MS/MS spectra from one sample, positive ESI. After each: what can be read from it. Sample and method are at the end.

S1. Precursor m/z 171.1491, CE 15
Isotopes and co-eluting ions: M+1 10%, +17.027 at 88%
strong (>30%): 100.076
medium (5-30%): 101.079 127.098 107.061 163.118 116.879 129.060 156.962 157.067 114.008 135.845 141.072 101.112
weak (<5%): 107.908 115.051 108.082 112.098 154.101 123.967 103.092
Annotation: By mass alone: 127.098 C5H11N4+, 100.076 C5H10NO+. No confident formula. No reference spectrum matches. Observed at 9.1 min.

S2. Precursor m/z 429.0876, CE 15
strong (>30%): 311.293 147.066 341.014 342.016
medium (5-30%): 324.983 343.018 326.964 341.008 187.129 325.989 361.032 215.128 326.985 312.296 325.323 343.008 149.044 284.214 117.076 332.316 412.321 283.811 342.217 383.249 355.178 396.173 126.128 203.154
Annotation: By mass alone: 147.066 C7H7N4+, 126.128 C8H16N+. No confident formula. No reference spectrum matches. The spectrum may be mixed. Observed at 9.2 min.

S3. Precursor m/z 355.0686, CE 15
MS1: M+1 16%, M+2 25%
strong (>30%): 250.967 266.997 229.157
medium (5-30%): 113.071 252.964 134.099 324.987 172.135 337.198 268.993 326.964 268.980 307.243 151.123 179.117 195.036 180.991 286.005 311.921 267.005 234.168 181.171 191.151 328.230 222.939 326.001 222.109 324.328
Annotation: By mass alone: 151.123 C9H15N2+, 113.071 C5H9N2O+. No confident formula. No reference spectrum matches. Observed at 9.2 min.

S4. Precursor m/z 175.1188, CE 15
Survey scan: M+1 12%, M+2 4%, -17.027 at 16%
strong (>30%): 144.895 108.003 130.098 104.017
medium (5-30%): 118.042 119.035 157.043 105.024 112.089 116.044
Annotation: Ion formula probably C6H15N4O2+. Much of the strong signal is not assigned to this ion. Observed at 9.5 min.

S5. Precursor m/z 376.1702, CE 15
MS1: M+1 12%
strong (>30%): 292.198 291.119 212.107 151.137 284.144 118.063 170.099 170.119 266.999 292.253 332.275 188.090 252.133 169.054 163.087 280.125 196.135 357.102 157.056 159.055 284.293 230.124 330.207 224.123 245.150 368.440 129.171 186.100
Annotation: No confident formula. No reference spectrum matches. Observed at 9.5 min.

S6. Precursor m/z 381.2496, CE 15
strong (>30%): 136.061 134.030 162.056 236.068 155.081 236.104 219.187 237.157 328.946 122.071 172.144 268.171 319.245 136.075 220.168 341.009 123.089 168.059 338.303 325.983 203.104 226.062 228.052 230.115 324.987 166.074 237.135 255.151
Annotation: By mass alone: 155.081 C7H11N2O2+, 122.071 C6H8N3+. No confident formula. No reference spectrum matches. The spectrum may be mixed. Observed at 9.6 min.

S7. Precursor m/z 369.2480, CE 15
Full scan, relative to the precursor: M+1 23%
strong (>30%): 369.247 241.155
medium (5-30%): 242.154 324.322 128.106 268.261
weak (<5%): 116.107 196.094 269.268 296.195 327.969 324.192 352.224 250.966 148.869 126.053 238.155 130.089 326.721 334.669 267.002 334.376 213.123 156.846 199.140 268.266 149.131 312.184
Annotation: Tentative formulas, best first: C18H33N4O4+ (50% of fragment height). The first would be C18H32N4O4 as [M+H]+. Under C18H33N4O4+: peaks explained: 352.224 C18H30N3O4+, 324.192 C16H26N3O4+, 242.154 C16H20NO+, 241.155 C12H21N2O3+, 238.155 C12H20N3O2+, 213.123 C10H17N2O3+, 116.107 C6H14NO+. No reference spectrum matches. Observed at 9.8 min.

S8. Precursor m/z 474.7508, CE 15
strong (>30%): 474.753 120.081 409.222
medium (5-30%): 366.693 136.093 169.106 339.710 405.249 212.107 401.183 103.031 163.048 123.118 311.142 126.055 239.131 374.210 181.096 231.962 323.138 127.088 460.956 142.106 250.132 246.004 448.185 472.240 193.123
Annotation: Reads as multiply charged ion. This ion alone may not settle the call. (p = 0.90) The spectrum may be mixed. Observed at 10.0 min.

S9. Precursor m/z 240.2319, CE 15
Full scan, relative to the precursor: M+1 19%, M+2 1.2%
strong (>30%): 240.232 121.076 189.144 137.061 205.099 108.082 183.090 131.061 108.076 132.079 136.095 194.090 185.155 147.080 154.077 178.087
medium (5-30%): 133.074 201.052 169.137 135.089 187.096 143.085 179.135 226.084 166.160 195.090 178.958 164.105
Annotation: No confident formula. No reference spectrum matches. Observed at 10.1 min.

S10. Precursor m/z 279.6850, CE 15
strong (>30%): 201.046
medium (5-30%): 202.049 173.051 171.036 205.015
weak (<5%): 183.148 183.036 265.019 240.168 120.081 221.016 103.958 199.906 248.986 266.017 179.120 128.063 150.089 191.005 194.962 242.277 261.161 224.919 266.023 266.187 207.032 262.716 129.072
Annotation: Reads as multiply charged ion. This ion alone may not settle the call. (p = 0.90) The spectrum may be mixed. Observed at 10.2 min.

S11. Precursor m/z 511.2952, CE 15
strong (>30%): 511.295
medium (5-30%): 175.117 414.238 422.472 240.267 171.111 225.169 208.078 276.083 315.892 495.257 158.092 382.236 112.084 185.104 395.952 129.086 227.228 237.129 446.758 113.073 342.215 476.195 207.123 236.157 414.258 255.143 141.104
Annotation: Reads as multiply charged ion. This ion alone may not settle the call. (p = 0.90) The spectrum may be mixed. Observed at 10.3 min.

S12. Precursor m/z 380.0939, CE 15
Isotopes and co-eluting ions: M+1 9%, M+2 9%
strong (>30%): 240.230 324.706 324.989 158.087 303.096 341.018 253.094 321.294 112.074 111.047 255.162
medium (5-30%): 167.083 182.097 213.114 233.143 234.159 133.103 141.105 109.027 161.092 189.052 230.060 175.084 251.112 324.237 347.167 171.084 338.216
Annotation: By mass alone: 161.092 C6H13N2O3+. No confident formula. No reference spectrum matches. Observed at 10.4 min.

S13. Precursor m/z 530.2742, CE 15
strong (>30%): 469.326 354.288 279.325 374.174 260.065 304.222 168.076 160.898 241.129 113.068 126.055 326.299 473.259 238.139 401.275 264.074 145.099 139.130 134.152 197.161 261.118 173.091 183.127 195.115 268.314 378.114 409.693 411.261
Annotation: Reads as multiply charged ion. This ion alone may not settle the call. (p = 0.90) The spectrum may be mixed. Observed at 10.5 min.

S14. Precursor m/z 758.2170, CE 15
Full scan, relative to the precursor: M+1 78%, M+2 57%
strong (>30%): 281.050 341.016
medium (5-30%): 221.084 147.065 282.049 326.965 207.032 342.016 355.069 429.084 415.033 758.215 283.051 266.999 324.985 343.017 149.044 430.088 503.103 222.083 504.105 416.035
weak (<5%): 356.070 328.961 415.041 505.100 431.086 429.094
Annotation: By mass alone: 149.044 C5H9O5+, 147.065 C6H11O4+. No confident formula. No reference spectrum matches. Observed at 10.5 min.

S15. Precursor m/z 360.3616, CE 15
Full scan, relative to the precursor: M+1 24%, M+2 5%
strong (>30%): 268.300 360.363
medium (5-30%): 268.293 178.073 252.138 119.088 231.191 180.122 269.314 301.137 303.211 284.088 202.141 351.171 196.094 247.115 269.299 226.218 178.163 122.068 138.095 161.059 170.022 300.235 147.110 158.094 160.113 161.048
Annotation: [M]+ of C25H46N; a weak lead is Cetalkonium, CCCCCCCCCCCCCCCC[N+](C)(C)Cc1ccccc1 or something close to it. Class: Benzene and substituted derivatives. (p = 0.56). Observed at 10.8 min.
Candidates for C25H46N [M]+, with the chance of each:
Cetalkonium, CCCCCCCCCCCCCCCC[N+](C)(C)Cc1ccccc1 (0.56)
something else (0.44)
Peak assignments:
360.363 precursor
268.300 C18H38N+

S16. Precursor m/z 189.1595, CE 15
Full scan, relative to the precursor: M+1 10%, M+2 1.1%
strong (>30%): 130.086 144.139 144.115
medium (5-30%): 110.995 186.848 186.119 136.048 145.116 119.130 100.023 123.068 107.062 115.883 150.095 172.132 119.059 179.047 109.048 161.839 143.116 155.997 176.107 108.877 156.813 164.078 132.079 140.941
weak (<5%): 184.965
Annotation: Ion formula probably C9H21N2O2+. (p = 0.73). Observed at 10.8 min.
Peak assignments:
172.132 C9H18NO2+
144.139 C8H18NO+
130.086 C6H12NO2+

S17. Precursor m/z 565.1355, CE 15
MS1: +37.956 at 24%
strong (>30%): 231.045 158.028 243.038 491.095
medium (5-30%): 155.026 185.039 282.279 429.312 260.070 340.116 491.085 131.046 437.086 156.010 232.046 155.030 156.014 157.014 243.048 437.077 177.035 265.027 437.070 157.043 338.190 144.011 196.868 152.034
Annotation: No confident formula. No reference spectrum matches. Observed at 10.8 min.

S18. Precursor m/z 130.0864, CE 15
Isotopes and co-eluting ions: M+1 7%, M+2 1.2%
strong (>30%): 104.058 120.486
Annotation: Ion formula probably C6H12NO2+. May be an in-source fragment. Much of the strong signal is not assigned to this ion. Observed at 10.9 min.

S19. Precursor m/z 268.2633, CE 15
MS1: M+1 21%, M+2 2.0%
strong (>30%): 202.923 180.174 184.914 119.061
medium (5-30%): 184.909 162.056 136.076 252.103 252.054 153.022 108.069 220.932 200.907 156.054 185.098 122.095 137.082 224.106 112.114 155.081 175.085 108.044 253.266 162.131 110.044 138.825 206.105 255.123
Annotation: No confident formula. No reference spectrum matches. Observed at 10.9 min.

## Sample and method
Mass spectrometer: Waters SYNAPT G2-S
